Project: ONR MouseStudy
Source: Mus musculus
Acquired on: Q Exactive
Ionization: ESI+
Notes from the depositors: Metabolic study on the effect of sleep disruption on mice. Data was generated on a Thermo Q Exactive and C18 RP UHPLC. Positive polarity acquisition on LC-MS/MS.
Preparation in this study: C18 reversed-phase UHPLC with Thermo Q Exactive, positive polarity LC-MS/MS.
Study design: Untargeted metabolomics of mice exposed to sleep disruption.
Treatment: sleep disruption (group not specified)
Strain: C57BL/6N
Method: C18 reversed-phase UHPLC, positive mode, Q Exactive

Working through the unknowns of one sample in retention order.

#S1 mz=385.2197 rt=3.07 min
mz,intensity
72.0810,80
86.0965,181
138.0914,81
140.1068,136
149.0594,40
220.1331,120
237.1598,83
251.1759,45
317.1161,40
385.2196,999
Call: By mass alone: 86.0965 C5H12N+, 72.0810 C4H10N+. Possible markers: 86.0965 (leucine or isoleucine immonium).

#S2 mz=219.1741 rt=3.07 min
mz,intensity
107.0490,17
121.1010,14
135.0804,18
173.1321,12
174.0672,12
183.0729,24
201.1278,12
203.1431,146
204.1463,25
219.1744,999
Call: Best ion formula, uncertain: C15H23O+. Estimated probability 0.74.
Ranked candidates for C15H22O [M+H]+: 38% 3,5-Di-tert-butylbenzaldehyde, CC(C)(C)c1cc(C=O)cc(C(C)(C)C)c1 | 62% other
Assigned peaks: 219.1744: precursor | 203.1431: C14H19O+ (loss of CH4) | 173.1321: C13H17+ (loss of C2H6O) | 135.0804: C9H11O+ (loss of C6H12) | 107.0490: C7H7O+

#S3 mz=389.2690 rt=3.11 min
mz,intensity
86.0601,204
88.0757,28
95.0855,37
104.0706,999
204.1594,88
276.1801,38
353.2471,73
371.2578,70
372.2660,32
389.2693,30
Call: Best ion formula, uncertain: C24H37O4+. This scan alone may not settle the call. Some main peaks are unassigned, so the spectrum may be mixed.

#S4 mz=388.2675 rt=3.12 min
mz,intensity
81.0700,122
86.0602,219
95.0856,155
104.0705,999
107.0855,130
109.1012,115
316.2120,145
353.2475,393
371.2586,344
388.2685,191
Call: Best ion formula, uncertain: C20H38NO6+. Another ion of the same compound would help confirm this. Estimated probability 0.57.
Assigned peaks: 388.2685: precursor | 316.2120: C16H30NO5+ (loss of C4H8O) | 109.1012: C8H13+ | 107.0855: C8H11+ | 104.0705: C4H10NO2+ | 95.0856: C7H11+ | 86.0602: C4H8NO+ | 81.0700: C6H9+

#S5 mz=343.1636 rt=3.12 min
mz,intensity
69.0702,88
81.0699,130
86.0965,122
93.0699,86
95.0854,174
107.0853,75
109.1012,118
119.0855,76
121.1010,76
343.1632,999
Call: Best ion formula, uncertain: C19H23N2O4+. Another ion of the same compound would help confirm this. Estimated probability 0.86.
Assigned peaks: 343.1632: precursor | 119.0855: C9H11+ | 109.1012: C8H13+ | 107.0853: C8H11+ | 95.0854: C7H11+ | 93.0699: C7H9+ | 86.0965: C5H12N+ | 81.0699: C6H9+ | 69.0702: C5H9+

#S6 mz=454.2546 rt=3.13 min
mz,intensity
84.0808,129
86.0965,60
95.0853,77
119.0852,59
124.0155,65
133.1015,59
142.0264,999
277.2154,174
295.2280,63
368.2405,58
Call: By mass alone: 119.0852 C9H11+, 95.0853 C7H11+, 86.0965 C5H12N+, 84.0808 C5H10N+. Formula candidates: C20H41NO8P+ 0.16; C22H36N3O7+ 0.12.

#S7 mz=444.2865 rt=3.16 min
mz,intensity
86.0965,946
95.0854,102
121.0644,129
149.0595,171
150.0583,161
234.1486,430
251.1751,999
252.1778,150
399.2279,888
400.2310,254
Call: Precursor loses C2H7N to 399.2279. By mass alone: 95.0854 C7H11+, 86.0965 C5H12N+. Possible markers: 86.0965 (leucine or isoleucine immonium).

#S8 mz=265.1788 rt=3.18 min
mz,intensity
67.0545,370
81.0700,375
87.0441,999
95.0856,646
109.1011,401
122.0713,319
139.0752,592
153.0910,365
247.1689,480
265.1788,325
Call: Precursor loses H2O to 247.1689. By mass alone: 109.1011 C8H13+, 95.0856 C7H11+, 87.0441 C4H7O2+, 81.0700 C6H9+, 67.0545 C5H7+.

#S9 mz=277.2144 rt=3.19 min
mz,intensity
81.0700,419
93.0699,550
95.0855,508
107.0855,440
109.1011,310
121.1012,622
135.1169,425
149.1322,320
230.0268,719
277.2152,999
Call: By mass alone: 149.1322 C11H17+, 135.1169 C10H15+, 109.1011 C8H13+, 107.0855 C8H11+, 95.0855 C7H11+, 93.0699 C7H9+, 81.0700 C6H9+.

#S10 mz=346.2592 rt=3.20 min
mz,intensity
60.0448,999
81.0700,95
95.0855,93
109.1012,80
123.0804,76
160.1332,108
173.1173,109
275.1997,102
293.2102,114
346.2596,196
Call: Best ion formula, uncertain: C18H36NO5+. This scan alone may not settle the call. Estimated probability 0.53.
Assigned peaks: 346.2596: precursor | 293.2102: C18H29O3+ (loss of 2 H2O + NH3) | 275.1997: C18H27O2+ (loss of H9NO3) | 173.1173: C9H17O3+ | 160.1332: C8H18NO2+ | 123.0804: C8H11O+ | 109.1012: C8H13+ | 95.0855: C7H11+ | 81.0700: C6H9+ | 60.0448: C2H6NO+

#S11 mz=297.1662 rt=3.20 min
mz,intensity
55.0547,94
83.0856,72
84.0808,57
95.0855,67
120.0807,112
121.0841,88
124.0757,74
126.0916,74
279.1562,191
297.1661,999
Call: Precursor loses H2O to 279.1562. By mass alone: 95.0855 C7H11+, 84.0808 C5H10N+, 83.0856 C6H11+, 55.0547 C4H7+. Possible markers: 84.0808 (lysine or pipecolate immonium).

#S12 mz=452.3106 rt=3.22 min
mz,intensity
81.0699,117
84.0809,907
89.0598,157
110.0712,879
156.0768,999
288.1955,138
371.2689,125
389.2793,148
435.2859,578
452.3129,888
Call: Best ion formula, uncertain: C24H42N3O5+. This scan alone may not settle the call. Estimated probability 0.76.
Assigned peaks: 452.3129: precursor | 435.2859: C24H39N2O5+ (loss of NH3) | 389.2793: C23H37N2O3+ (loss of CH5NO2) | 371.2689: C23H35N2O2+ (loss of CH7NO3) | 288.1955: C18H26NO2+ | 156.0768: C6H10N3O2+ | 110.0712: C5H8N3+ | 84.0809: C5H10N+ | 81.0699: C6H9+

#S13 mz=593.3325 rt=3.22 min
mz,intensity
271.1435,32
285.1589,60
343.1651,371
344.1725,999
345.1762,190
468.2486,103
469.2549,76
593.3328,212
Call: Ion C33H45N4O6+, likely [M+H]+ of C33H44N4O6; structure open. Estimated probability 0.74.
Ranked candidates for C33H44N4O6 [M+H]+: 16% CCC1=C(C)C(Cc2[nH]c(C=C3N=C(CC4NC(=O)C(C)C4CC)C(C)=C3CCC(=O)O)c(CCC(=O)O)c2C)NC1=O (in silico) | 84% other
Assigned peaks: 593.3328: precursor | 468.2486: C26H34N3O5+ | 344.1725: C19H24N2O4+• | 343.1651: C19H23N2O4+ | 285.1589: C17H21N2O2+

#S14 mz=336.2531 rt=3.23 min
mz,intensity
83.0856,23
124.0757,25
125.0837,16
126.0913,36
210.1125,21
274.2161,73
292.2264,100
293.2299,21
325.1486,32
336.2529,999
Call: Ion C20H34NO3+, likely [M+H]+ of C20H33NO3; structure open. Estimated probability 0.79.
Assigned peaks: 336.2529: precursor | 292.2264: C18H30NO2+ (loss of C2H4O) | 274.2161: C18H28NO+ (loss of C2H6O2) | 210.1125: C11H16NO3+ | 126.0913: C7H12NO+ | 124.0757: C7H10NO+ | 83.0856: C6H11+

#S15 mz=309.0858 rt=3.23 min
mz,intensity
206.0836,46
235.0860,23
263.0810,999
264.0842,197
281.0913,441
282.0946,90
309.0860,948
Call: [M+H]+ of C17H12N2O4, probably Flazin, O=C(O)c1cc2c([nH]c3ccccc32)c(-c2ccc(CO)o2)n1. Estimated probability 0.75.
Ranked candidates for C17H12N2O4 [M+H]+: 75% Flazin, O=C(O)c1cc2c([nH]c3ccccc32)c(-c2ccc(CO)o2)n1 | 25% other
Assigned peaks: 309.0860: precursor | 281.0913: C16H13N2O3+ (loss of CO) | 263.0810: C16H11N2O2+ (loss of CH2O2)

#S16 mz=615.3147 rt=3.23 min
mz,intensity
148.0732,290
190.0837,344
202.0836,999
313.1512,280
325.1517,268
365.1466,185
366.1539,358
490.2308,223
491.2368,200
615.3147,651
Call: Tentatively Urobilinogen, CCC1=C(C)C(Cc2[nH]c(Cc3[nH]c(CC4NC(=O)C(C)=C4CC)c(C)c3CCC(=O)O)c(CCC(=O)O)c2C)NC1=O (C33H44N4O6, [M+Na]+). Class: Tetrapyrroles and derivatives. Estimated probability 0.64.
Ranked candidates for C33H44N4O6 [M+Na]+: 64% Urobilinogen, CCC1=C(C)C(Cc2[nH]c(Cc3[nH]c(CC4NC(=O)C(C)=C4CC)c(C)c3CCC(=O)O)c(CCC(=O)O)c2C)NC1=O | 4% CCC1=C(C)C(Cc2[nH]c(Cc3[nH]c(CC4NC(=O)C(CC)=C4C)c(C)c3CCC(=O)O)c(CCC(=O)O)c2C)NC1=O | 32% other
Assigned peaks: 615.3147: precursor | 491.2368: C28H36NaO6+ | 202.0836: C10H13NNaO2+ | 190.0837: C9H13NNaO2+ | 148.0732: C7H11NNaO+

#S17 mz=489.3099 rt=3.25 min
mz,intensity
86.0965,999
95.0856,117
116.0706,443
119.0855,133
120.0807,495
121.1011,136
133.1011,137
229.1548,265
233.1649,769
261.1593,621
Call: Ion C26H41N4O5+, likely [M+H]+ of C26H40N4O5; structure open. This scan alone may not settle the call. Estimated probability 0.75.
Assigned peaks: 261.1593: C15H21N2O2+ | 233.1649: C14H21N2O+ | 229.1548: C11H21N2O3+ | 120.0807: C8H10N+ | 119.0855: C9H11+ | 116.0706: C5H10NO2+ | 95.0856: C7H11+ | 86.0965: C5H12N+

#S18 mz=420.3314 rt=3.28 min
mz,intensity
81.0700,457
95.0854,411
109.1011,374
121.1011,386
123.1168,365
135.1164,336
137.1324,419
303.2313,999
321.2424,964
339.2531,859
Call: By mass alone: 137.1324 C10H17+, 135.1164 C10H15+, 123.1168 C9H15+, 109.1011 C8H13+, 95.0854 C7H11+, 81.0700 C6H9+. Formula candidates: C22H46NO6+ 0.43.

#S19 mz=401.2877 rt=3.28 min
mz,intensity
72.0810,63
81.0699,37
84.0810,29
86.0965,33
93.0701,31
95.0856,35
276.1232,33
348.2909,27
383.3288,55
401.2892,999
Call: By mass alone: 95.0856 C7H11+, 93.0701 C7H9+, 86.0965 C5H12N+, 84.0810 C5H10N+, 81.0699 C6H9+, 72.0810 C4H10N+. Possible markers: 86.0965 (leucine or isoleucine immonium), 84.0810 (lysine or pipecolate immonium).

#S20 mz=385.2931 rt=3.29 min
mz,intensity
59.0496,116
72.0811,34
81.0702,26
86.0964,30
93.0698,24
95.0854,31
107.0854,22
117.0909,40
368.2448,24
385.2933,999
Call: By mass alone: 107.0854 C8H11+, 95.0854 C7H11+, 93.0698 C7H9+, 86.0964 C5H12N+, 81.0702 C6H9+, 72.0811 C4H10N+, 59.0496 C3H7O+. Possible markers: 86.0964 (leucine or isoleucine immonium).

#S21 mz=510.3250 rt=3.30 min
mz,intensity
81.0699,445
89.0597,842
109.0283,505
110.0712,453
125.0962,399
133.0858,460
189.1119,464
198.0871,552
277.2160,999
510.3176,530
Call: By mass alone: 89.0597 C4H9O2+, 81.0699 C6H9+. Possible markers: 89.0597 (polyethylene glycol unit).

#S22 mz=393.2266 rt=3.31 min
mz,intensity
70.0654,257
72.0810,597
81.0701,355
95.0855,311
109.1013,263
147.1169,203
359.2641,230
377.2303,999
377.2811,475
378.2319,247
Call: By mass alone: 147.1169 C11H15+, 109.1013 C8H13+, 95.0855 C7H11+, 81.0701 C6H9+, 72.0810 C4H10N+, 70.0654 C4H8N+. Possible markers: 70.0654 (proline immonium).

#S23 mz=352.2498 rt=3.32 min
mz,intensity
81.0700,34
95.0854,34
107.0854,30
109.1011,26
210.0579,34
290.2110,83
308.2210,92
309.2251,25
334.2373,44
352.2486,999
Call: Best ion formula, uncertain: C20H34NO4+. Estimated probability 0.80.
Assigned peaks: 352.2486: precursor | 334.2373: C20H32NO3+ (loss of H2O) | 308.2210: C18H30NO3+ (loss of C2H4O) | 290.2110: C18H28NO2+ (loss of C2H6O2) | 109.1011: C8H13+ | 107.0854: C8H11+ | 95.0854: C7H11+ | 81.0700: C6H9+

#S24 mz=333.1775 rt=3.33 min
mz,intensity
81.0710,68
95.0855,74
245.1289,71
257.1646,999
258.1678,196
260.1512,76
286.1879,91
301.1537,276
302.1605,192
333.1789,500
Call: By mass alone: 95.0855 C7H11+.

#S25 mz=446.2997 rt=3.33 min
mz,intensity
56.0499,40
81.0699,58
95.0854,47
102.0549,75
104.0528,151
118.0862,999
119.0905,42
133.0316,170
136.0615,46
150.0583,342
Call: By mass alone: 118.0862 C5H12NO2+, 102.0549 C4H8NO2+, 81.0699 C6H9+.

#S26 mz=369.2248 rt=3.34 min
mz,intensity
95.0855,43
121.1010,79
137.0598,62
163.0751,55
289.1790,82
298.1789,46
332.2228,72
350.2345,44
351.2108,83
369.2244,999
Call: By mass alone: 95.0855 C7H11+.

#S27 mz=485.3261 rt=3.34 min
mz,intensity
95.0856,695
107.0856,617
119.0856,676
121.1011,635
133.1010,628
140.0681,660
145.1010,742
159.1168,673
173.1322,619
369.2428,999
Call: By mass alone: 173.1322 C13H17+, 159.1168 C12H15+, 145.1010 C11H13+, 119.0856 C9H11+, 107.0856 C8H11+, 95.0856 C7H11+.

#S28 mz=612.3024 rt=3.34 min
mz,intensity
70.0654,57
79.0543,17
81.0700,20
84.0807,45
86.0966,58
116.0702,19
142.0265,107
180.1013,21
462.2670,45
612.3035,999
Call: By mass alone: 116.0702 C5H10NO2+, 86.0966 C5H12N+, 84.0807 C5H10N+, 81.0700 C6H9+, 79.0543 C6H7+, 70.0654 C4H8N+. Possible markers: 86.0966 (leucine or isoleucine immonium), 84.0807 (lysine or pipecolate immonium), 70.0654 (proline immonium). Formula candidates: C30H46NO12+ 0.15.

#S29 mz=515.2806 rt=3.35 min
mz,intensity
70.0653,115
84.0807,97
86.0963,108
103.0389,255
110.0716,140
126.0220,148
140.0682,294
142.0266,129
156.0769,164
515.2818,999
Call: By mass alone: 103.0389 C4H7O3+, 86.0963 C5H12N+, 84.0807 C5H10N+, 70.0653 C4H8N+. Possible markers: 86.0963 (leucine or isoleucine immonium), 84.0807 (lysine or pipecolate immonium), 70.0653 (proline immonium).

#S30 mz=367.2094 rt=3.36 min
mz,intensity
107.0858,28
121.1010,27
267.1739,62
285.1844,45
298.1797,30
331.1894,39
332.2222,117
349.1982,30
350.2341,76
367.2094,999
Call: Precursor loses H2O to 349.1982, 2 H2O to 331.1894. By mass alone: 107.0858 C8H11+.

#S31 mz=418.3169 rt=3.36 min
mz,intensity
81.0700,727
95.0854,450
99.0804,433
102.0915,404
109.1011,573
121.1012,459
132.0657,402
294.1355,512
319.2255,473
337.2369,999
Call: By mass alone: 132.0657 C5H10NO3+, 109.1011 C8H13+, 95.0854 C7H11+, 81.0700 C6H9+. Formula candidates: C22H44NO6+ 0.49.

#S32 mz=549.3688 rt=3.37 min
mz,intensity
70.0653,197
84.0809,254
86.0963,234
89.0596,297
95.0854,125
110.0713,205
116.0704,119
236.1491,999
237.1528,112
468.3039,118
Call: By mass alone: 116.0704 C5H10NO2+, 95.0854 C7H11+, 89.0596 C4H9O2+, 86.0963 C5H12N+, 84.0809 C5H10N+, 70.0653 C4H8N+. Possible markers: 89.0596 (polyethylene glycol unit), 86.0963 (leucine or isoleucine immonium), 84.0809 (lysine or pipecolate immonium).

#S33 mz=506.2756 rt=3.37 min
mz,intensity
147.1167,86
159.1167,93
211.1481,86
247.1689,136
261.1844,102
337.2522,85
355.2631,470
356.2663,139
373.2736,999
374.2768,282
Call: By mass alone: 159.1167 C12H15+, 147.1167 C11H15+.

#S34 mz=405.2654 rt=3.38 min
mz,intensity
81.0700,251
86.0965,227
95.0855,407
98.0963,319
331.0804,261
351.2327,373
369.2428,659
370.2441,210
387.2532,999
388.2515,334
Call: Precursor loses 2 H2O to 369.2428, 3 H2O to 351.2327. By mass alone: 98.0963 C6H12N+, 95.0855 C7H11+, 86.0965 C5H12N+, 81.0700 C6H9+. Possible markers: 86.0965 (leucine or isoleucine immonium). Formula candidates: C23H38N2O2P+ 0.10.
